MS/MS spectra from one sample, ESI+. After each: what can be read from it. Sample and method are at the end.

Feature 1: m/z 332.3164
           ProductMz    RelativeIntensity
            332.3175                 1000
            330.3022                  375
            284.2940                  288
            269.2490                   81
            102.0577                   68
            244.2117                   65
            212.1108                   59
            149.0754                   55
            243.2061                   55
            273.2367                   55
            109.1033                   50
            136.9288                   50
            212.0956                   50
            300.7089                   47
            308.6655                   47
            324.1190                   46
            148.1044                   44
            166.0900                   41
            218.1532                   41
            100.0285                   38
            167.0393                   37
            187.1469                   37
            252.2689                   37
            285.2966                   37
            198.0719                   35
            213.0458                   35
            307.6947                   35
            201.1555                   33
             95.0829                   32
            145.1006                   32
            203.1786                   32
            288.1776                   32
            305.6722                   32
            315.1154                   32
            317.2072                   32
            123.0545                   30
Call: Tentative composition C19H42NO3+. Elutes at 416 s.

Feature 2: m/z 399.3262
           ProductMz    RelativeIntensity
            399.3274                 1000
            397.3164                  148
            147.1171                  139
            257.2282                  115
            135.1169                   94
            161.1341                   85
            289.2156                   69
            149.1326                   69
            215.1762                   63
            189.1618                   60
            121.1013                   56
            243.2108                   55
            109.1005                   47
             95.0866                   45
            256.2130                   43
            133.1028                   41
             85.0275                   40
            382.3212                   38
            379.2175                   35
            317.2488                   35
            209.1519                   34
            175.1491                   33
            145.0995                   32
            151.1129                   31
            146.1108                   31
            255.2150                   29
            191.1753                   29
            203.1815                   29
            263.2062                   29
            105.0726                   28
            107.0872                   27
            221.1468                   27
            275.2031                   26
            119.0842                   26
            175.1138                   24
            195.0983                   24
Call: Tentative composition C27H43O2+. Elutes at 412 s.
Assigned peaks: 85.0275 C4H5O2+; 95.0866 C7H11+; 109.1005 C8H13+; 121.1013 C9H13+; 135.1169 C10H15+; 147.1171 C11H15+; 149.1326 C11H17+; 151.1129 C10H15O+; 175.1491 C13H19+; 243.2108 C18H27+; 257.2282 C19H29+; 275.2031 C18H27O2+; 289.2156 C19H29O2+; 317.2488 C21H33O2+; 382.3212 C27H42O+•; 399.3274 C27H43O2+ (precursor)
Chance of each structure: 3-hydroxy-5-cholestenoic acid, CC(CCCC(C)C1CCC2C3CC=C4CC(O)CCC4(C)C3CCC12C)C(=O)O as [M+H-H2O]+: 0.45; 3beta,12alpha-Dihydroxy-5beta-cholestan-26-oic acid, CC(CCCC(C)C1CCC2C3CCC4CC(O)CCC4(C)C3CC(O)C12C)C(=O)O as [M+H-2H2O]+: 0.07; something else: 0.48

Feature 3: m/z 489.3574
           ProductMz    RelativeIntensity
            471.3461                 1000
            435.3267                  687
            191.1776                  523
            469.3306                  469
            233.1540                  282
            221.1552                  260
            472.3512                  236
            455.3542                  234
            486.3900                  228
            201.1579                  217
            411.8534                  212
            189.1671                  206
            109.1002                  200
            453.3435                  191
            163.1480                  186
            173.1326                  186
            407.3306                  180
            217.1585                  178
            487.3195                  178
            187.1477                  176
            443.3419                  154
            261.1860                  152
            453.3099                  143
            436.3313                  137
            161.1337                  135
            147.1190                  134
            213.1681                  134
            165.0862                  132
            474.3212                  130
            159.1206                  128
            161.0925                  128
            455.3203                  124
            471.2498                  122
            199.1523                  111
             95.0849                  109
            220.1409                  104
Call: Composition C30H49O5+; not identified further. Elutes at 406 s.

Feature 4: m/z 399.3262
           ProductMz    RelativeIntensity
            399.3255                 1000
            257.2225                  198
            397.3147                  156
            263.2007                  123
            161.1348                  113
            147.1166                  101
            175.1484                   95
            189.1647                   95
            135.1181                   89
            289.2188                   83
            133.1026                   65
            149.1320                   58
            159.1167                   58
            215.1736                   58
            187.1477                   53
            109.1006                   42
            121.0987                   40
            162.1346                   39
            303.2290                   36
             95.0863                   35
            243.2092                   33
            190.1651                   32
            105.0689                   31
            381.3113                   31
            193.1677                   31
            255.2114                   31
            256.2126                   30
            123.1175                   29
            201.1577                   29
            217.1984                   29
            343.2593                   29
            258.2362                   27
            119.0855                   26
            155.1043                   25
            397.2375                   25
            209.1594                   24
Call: Composition C27H43O2+; not identified further. Elutes at 412 s.
Assigned peaks: 95.0863 C7H11+; 105.0689 C8H9+; 109.1006 C8H13+; 119.0855 C9H11+; 123.1175 C9H15+; 133.1026 C10H13+; 135.1181 C10H15+; 147.1166 C11H15+; 149.1320 C11H17+; 159.1167 C12H15+; 175.1484 C13H19+; 187.1477 C14H19+; 189.1647 C14H21+; 243.2092 C18H27+; 255.2114 C19H27+; 258.2362 C19H30+•; 263.2007 C17H27O2+; 289.2188 C19H29O2+; 399.3255 C27H43O2+ (precursor)
Chance of each structure: 3-hydroxy-5-cholestenoic acid, CC(CCCC(C)C1CCC2C3CC=C4CC(O)CCC4(C)C3CCC12C)C(=O)O as [M+H-H2O]+: 0.17; 3beta,7beta-Dihydroxy-5beta-cholestan-26-oic acid, CC(CCCC(C)C1CCC2C3C(O)CC4CC(O)CCC4(C)C3CCC12C)C(=O)O as [M+H-2H2O]+: 0.05; something else: 0.78

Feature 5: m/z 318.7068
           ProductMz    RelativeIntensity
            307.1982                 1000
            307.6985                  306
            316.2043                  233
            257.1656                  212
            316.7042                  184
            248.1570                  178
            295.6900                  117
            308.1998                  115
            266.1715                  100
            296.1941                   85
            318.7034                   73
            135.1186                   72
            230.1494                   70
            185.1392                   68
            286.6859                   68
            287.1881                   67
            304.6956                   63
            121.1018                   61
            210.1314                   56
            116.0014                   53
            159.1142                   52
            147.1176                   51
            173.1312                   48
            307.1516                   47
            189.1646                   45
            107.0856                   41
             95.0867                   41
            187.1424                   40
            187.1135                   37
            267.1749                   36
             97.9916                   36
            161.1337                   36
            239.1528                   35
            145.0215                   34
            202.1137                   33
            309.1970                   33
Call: No formula scored well. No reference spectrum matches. Elutes at 417 s.

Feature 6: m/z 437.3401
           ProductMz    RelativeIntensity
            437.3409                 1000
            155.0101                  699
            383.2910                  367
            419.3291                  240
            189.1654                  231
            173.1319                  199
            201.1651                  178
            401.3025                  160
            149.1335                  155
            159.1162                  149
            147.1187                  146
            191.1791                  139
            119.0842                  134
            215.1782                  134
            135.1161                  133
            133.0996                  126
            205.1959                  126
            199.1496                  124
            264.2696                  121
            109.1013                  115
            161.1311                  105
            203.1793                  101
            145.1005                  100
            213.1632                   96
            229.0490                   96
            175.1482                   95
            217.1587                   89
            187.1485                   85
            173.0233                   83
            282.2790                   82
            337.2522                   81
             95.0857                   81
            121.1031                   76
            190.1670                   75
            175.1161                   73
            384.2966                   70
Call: Tentative composition C30H45O2+. Elutes at 408 s.
Assigned peaks: 95.0857 C7H11+; 109.1013 C8H13+; 135.1161 C10H15+; 145.1005 C11H13+; 149.1335 C11H17+; 159.1162 C12H15+; 173.1319 C13H17+; 175.1482 C13H19+; 187.1485 C14H19+; 189.1654 C14H21+; 191.1791 C14H23+; 199.1496 C15H19+; 201.1651 C15H21+; 203.1793 C15H23+; 205.1959 C15H25+; 213.1632 C16H21+; 215.1782 C16H23+; 217.1587 C15H21O+; 337.2522 C24H33O+; 419.3291 C30H43O+; 437.3409 C30H45O2+ (precursor)

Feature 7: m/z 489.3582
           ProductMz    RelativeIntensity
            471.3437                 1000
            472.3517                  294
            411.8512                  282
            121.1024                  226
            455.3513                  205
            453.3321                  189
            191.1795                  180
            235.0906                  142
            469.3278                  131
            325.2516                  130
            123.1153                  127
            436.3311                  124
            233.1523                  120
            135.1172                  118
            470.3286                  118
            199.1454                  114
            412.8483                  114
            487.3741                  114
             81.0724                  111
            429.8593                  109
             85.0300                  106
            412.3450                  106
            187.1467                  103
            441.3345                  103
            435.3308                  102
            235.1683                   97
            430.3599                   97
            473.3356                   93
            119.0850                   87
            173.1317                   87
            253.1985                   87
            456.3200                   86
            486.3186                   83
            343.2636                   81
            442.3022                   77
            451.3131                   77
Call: Composition C30H49O5+; not identified further. Elutes at 407 s.

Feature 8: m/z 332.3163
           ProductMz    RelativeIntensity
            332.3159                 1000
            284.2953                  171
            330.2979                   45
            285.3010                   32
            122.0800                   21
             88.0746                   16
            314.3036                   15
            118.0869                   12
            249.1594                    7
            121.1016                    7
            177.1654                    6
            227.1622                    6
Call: Likely formula C19H41NO3 ([M+H]+, ion C19H42NO3+). Elutes at 412 s.
Assigned peaks: 118.0869 C5H12NO2+; 284.2953 C18H38NO+; 314.3036 C19H40NO2+; 332.3159 C19H42NO3+ (precursor)
Chance of each structure for C19H41NO3 [M+H]+: CCCCCCCCCCCCCCC[N+]([O-])(CCO)CCO (in silico): 0.20; something else: 0.80

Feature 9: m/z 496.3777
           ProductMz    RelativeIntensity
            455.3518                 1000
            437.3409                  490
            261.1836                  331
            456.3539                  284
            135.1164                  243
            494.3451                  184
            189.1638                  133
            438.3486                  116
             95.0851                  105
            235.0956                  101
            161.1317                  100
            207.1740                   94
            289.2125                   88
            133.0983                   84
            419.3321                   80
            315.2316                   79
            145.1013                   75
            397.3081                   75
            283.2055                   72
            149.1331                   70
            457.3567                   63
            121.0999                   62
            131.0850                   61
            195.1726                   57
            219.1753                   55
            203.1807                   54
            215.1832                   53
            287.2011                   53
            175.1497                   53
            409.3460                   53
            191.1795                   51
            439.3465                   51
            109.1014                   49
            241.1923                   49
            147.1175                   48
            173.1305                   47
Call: Tentative composition C32H50NO3+. This ion alone may not settle the call. Elutes at 408 s.
Assigned peaks: 95.0851 C7H11+; 109.1014 C8H13+; 131.0850 C10H11+; 135.1164 C10H15+; 145.1013 C11H13+; 147.1175 C11H15+; 149.1331 C11H17+; 161.1317 C12H17+; 175.1497 C13H19+; 189.1638 C14H21+; 191.1795 C14H23+; 203.1807 C15H23+; 207.1740 C14H23O+; 219.1753 C15H23O+; 261.1836 C17H25O2+; 283.2055 C20H27O+; 287.2011 C19H27O2+; 315.2316 C21H31O2+; 397.3081 C27H41O2+; 409.3460 C29H45O+; 419.3321 C30H43O+; 437.3409 C30H45O2+; 438.3486 C30H46O2+•; 455.3518 C30H47O3+

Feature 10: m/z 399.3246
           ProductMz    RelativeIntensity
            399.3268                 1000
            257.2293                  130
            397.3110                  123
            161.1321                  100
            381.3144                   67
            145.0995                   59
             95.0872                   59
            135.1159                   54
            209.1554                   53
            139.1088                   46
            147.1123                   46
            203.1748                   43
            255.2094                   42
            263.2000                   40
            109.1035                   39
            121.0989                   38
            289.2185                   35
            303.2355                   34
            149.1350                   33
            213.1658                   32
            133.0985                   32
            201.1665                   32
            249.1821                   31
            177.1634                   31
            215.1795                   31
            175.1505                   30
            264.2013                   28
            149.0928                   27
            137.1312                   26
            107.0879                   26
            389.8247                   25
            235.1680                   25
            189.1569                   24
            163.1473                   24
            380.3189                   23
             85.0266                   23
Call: Tentative composition C27H43O2+. Elutes at 415 s.

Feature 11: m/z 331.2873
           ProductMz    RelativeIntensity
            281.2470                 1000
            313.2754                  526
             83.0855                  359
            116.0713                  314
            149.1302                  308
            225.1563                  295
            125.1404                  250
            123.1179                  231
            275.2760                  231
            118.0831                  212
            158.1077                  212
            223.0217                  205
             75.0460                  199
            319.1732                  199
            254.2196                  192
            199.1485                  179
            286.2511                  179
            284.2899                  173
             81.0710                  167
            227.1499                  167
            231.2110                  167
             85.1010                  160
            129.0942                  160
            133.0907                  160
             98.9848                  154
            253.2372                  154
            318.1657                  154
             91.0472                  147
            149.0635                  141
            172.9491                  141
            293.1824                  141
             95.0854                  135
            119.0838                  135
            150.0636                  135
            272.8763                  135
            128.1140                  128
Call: Composition C19H39O4+; not identified further. A better scan would help confirm this. Elutes at 406 s.

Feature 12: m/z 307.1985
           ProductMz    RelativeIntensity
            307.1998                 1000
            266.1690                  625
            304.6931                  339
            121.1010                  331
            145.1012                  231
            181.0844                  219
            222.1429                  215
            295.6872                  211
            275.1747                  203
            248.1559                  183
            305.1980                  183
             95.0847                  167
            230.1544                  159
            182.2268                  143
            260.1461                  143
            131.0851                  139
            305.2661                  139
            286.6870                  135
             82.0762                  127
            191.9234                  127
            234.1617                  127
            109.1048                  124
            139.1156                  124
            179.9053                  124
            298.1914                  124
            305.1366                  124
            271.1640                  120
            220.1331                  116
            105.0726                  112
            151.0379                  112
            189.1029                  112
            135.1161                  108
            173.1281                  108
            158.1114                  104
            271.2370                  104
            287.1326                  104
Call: Low-mass fragments fit 121.1010 C9H13+. No formula scored well. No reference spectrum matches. Elutes at 418 s.

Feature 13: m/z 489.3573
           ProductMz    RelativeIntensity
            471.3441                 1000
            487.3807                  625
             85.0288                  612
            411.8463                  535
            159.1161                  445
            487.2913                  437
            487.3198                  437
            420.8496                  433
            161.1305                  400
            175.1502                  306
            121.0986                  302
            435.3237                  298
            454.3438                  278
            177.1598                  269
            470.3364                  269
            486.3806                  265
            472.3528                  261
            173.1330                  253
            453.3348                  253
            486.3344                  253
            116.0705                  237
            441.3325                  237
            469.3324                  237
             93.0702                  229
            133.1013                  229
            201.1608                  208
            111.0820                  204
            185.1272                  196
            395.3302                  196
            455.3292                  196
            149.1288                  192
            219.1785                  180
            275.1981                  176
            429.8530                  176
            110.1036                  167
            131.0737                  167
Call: Composition C30H49O5+; not identified further. Elutes at 409 s.

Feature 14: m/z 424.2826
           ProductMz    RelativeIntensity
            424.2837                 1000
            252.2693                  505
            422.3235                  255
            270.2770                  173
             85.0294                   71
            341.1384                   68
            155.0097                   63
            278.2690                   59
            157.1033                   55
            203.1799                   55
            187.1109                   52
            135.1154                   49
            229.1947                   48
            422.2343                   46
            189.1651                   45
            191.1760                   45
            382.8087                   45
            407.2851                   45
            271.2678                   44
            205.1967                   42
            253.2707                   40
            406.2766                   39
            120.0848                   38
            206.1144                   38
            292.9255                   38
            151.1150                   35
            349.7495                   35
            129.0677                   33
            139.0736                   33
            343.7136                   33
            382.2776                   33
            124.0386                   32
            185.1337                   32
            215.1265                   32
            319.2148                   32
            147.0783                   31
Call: Tentative composition C20H43NO6P+. Elutes at 413 s.
Assigned peaks: 85.0294 C4H5O2+; 124.0386 C6H6NO2+; 155.0097 C3H8O5P+; 185.1337 C14H17+; 187.1109 C13H15O+; 189.1651 C14H21+; 203.1799 C15H23+; 205.1967 C15H25+; 229.1947 C17H25+; 252.2693 C17H34N+; 424.2837 C20H43NO6P+ (precursor)

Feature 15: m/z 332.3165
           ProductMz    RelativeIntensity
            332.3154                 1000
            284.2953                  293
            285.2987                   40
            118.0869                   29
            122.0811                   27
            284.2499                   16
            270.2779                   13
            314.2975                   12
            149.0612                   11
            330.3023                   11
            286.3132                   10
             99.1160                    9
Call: Likely formula C19H41NO3 ([M+H]+, ion C19H42NO3+). Elutes at 409 s.
Assigned peaks: 118.0869 C5H12NO2+; 122.0811 C4H12NO3+; 270.2779 C17H36NO+; 284.2953 C18H38NO+; 332.3154 C19H42NO3+ (precursor)
Chance of each structure for C19H41NO3 [M+H]+: CCCCCCCCCCCCCCC[N+]([O-])(CCO)CCO (in silico): 0.20; something else: 0.80

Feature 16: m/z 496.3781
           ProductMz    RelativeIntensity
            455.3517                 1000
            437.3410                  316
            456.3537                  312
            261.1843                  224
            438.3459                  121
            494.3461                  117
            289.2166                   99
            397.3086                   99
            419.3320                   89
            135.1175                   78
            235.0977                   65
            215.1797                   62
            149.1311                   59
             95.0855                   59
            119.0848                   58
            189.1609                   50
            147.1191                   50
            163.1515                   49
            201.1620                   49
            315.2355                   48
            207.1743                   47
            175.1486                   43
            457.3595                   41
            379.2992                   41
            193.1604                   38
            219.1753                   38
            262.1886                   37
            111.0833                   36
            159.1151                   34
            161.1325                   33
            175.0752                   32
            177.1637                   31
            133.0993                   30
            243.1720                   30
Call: Tentative composition C32H50NO3+. This ion alone may not settle the call. Elutes at 407 s.
Assigned peaks: 95.0855 C7H11+; 119.0848 C9H11+; 135.1175 C10H15+; 175.1486 C13H19+; 207.1743 C14H23O+; 215.1797 C16H23+; 261.1843 C17H25O2+; 289.2166 C19H29O2+; 379.2992 C27H39O+; 397.3086 C27H41O2+; 419.3320 C30H43O+; 437.3410 C30H45O2+; 455.3517 C30H47O3+

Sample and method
Sample origin: Mus musculus
Mass spectrometer: maXis
Material: cecum
Treatment: poly I:C, Streptococcus
Title: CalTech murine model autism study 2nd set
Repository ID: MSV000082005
